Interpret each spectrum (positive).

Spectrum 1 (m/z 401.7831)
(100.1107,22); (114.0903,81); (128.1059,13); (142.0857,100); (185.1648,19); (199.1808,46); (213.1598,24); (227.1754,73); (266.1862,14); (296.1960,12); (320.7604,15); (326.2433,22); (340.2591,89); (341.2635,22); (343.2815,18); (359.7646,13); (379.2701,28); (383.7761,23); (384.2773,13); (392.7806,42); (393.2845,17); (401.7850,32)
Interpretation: Losses from the precursor: H2O to 383.7761. By mass alone: 100.1107 C6H14N+. No formula scored well. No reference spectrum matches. Eluted at 296 s.

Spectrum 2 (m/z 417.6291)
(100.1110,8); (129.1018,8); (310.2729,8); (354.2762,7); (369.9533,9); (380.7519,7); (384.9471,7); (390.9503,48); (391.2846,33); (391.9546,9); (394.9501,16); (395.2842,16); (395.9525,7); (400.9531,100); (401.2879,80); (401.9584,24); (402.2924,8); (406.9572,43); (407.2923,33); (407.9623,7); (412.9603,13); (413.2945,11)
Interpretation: By mass alone: 100.1110 C6H14N+. No formula scored well. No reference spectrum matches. Eluted at 328 s.

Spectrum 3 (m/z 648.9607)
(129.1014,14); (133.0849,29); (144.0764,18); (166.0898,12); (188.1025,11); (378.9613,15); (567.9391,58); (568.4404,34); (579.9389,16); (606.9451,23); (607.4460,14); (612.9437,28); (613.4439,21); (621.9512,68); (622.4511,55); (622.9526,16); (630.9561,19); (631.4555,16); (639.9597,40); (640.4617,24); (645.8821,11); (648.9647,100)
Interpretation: Losses from the precursor: H2O to 630.9561, HCN to 621.9512, 2 H2O to 612.9437. No formula scored well. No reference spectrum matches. Eluted at 372 s.

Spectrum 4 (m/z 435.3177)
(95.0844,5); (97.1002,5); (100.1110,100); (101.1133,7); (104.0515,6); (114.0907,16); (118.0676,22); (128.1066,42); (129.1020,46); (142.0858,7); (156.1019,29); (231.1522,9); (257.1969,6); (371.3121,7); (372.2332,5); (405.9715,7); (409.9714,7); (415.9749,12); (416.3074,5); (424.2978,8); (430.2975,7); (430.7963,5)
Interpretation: By mass alone: 100.1110 C6H14N+. Tentative formulas, best first: C25H43N2O4+ (61% of fragment height). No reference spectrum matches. Eluted at 404 s.

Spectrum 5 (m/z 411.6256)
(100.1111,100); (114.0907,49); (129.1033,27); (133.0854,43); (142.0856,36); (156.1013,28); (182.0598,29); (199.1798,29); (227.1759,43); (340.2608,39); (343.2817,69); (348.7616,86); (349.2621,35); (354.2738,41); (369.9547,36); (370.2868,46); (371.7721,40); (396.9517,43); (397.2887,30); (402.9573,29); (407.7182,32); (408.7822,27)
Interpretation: By mass alone: 129.1033 C6H13N2O+, 100.1111 C6H14N+. No formula scored well. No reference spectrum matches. Eluted at 329 s.

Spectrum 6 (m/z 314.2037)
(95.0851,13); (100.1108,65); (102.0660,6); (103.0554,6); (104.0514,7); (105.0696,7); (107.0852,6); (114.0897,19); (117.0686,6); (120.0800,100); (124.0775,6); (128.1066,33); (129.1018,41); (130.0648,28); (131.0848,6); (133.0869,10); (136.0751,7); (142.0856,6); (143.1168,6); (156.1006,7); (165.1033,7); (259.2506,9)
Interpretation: By mass alone: 100.1108 C6H14N+. No formula scored well. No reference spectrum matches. Eluted at 314 s.

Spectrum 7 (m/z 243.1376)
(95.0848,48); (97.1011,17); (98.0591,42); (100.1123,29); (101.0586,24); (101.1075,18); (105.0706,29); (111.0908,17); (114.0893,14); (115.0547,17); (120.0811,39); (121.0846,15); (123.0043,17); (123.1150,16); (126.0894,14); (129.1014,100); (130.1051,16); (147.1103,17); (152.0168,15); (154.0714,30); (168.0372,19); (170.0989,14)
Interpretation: By mass alone: 147.1103 C6H15N2O2+, 101.1075 C5H13N2+, 100.1123 C6H14N+, 97.1011 C7H13+. No formula scored well. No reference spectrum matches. Eluted at 405 s.

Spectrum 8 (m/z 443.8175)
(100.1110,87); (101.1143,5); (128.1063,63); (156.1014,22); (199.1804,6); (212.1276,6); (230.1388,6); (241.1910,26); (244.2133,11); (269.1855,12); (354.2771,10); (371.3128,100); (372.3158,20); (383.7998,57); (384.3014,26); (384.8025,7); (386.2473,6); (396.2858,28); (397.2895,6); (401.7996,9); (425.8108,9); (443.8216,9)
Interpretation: Losses from the precursor: C2H4O2 to 383.7998. By mass alone: 100.1110 C6H14N+. No formula scored well. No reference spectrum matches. Eluted at 406 s.

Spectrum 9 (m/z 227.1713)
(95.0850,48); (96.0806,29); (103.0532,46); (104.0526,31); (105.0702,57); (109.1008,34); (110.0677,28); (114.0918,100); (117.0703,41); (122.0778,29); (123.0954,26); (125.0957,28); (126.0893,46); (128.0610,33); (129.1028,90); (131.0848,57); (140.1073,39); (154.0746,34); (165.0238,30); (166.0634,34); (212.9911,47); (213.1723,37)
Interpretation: The ion at 114.0918 would be the monomer if this is a proton-bound dimer. Tentative formulas, best first: C12H23N2O2+ (73% of fragment height). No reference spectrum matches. Eluted at 306 s.

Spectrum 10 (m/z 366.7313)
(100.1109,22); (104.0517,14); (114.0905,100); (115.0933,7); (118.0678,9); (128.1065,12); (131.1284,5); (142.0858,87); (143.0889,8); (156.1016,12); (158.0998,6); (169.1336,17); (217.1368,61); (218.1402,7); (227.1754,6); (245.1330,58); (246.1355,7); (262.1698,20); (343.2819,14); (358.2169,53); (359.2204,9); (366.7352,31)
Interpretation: By mass alone: 131.1284 C5H15N4+, 100.1109 C6H14N+. No formula scored well. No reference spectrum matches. Eluted at 300 s.

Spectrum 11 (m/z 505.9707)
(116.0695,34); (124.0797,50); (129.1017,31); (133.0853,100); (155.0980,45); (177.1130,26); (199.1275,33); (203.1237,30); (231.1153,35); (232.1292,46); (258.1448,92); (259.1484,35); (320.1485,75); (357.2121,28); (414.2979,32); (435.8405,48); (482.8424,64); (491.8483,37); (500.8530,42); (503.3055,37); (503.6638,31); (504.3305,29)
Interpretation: By mass alone: 116.0695 C5H10NO2+. No formula scored well. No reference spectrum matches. Eluted at 394 s.

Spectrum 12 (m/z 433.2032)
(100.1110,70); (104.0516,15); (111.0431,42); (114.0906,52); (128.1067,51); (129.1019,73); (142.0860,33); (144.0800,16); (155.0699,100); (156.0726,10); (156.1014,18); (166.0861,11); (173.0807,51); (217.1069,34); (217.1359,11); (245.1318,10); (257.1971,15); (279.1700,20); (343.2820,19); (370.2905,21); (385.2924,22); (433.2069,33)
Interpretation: By mass alone: 100.1110 C6H14N+. No formula scored well. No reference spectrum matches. Eluted at 359 s.

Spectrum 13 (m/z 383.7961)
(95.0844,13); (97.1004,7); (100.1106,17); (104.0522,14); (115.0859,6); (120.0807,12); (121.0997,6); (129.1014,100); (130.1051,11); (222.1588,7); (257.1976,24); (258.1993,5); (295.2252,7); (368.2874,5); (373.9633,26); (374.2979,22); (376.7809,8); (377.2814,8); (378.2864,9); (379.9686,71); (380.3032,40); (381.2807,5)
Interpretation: By mass alone: 115.0859 C5H11N2O+, 100.1106 C6H14N+, 97.1004 C7H13+. No formula scored well. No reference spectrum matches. Eluted at 407 s.

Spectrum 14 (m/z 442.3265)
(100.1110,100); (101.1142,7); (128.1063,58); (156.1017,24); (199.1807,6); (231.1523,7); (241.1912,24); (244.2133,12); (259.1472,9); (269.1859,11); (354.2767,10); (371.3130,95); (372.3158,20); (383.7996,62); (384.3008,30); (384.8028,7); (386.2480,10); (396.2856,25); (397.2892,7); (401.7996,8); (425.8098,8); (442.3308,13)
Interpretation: Losses from the precursor: C2H6O to 396.2856. By mass alone: 100.1110 C6H14N+. No formula scored well. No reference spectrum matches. Eluted at 408 s.

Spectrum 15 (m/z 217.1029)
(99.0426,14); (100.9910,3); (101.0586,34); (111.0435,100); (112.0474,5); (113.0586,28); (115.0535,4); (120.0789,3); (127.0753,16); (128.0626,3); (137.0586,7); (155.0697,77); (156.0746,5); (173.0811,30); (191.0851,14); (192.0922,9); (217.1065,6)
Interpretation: [M+Na]+ of C9H14N4O; probably Azimexon, CC(C)(N1CC1C#N)N1CC1C(N)=O or a near isomer. Confidence 0.71. Eluted at 277 s.
Structure candidates for C9H14N4O [M+Na]+, most likely first: 35% Azimexon, CC(C)(N1CC1C#N)N1CC1C(N)=O; 65% other

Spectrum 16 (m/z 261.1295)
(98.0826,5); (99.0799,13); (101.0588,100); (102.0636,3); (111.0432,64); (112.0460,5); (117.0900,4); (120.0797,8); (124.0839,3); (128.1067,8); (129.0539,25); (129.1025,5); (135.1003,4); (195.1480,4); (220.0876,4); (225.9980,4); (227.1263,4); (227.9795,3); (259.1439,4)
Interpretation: Losses from the precursor: C6H10O5 to 99.0799. No formula scored well. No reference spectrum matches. Eluted at 281 s.

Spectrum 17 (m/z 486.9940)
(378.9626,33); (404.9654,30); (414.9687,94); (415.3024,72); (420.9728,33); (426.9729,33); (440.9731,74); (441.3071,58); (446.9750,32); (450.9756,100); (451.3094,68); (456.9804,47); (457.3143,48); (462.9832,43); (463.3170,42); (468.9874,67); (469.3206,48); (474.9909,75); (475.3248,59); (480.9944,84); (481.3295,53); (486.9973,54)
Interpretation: Tentative composition C21H16BrN2O5S+. Much of the strong signal is not assigned to this ion. Eluted at 371 s.

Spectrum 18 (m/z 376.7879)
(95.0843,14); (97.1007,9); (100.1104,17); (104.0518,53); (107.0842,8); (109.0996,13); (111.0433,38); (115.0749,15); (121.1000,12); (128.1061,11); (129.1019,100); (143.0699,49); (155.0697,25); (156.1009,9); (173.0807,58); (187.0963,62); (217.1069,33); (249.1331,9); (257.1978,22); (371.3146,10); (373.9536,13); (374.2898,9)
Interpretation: By mass alone: 100.1104 C6H14N+, 97.1007 C7H13+. No formula scored well. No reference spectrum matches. Eluted at 398 s.

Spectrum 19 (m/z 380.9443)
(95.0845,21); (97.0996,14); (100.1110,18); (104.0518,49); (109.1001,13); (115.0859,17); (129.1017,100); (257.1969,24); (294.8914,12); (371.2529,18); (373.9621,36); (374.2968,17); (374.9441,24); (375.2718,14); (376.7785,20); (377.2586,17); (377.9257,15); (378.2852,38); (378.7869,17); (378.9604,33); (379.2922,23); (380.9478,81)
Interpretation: By mass alone: 115.0859 C5H11N2O+, 100.1110 C6H14N+, 97.0996 C7H13+. No formula scored well. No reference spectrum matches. Eluted at 404 s.

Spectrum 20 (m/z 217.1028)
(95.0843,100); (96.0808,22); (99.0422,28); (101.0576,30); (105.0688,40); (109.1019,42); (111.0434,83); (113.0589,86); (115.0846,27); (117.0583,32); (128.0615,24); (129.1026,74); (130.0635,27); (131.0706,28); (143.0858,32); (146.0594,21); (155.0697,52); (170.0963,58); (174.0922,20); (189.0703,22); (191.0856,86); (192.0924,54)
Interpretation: Losses from the precursor: C2H4 to 189.0703. By mass alone: 115.0846 C5H11N2O+, 109.1019 C8H13+, 96.0808 C6H10N+. No formula scored well. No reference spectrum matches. Eluted at 360 s.

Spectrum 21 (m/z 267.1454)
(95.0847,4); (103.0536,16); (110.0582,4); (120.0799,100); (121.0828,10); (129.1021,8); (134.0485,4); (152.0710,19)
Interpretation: Tentative formulas, best first: C17H19N2O+ (75% of fragment height). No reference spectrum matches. Eluted at 345 s.

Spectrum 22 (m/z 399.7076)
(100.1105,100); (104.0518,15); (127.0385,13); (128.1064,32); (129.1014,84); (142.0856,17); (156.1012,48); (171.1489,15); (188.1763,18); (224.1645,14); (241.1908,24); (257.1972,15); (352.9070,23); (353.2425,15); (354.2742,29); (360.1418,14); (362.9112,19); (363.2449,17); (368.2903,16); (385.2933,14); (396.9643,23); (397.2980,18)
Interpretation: By mass alone: 100.1105 C6H14N+. No formula scored well. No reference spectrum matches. Eluted at 388 s.

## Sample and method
Sample origin: Photorhabdus or Xenorhabdus
MS platform: impact
Preparation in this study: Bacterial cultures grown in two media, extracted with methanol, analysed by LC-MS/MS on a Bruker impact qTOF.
Method: Bruker impact qTOF LC-MS/MS
Material: bacterial culture extract
Extract: methanol
Dataset: PhotoXeno Thai screen
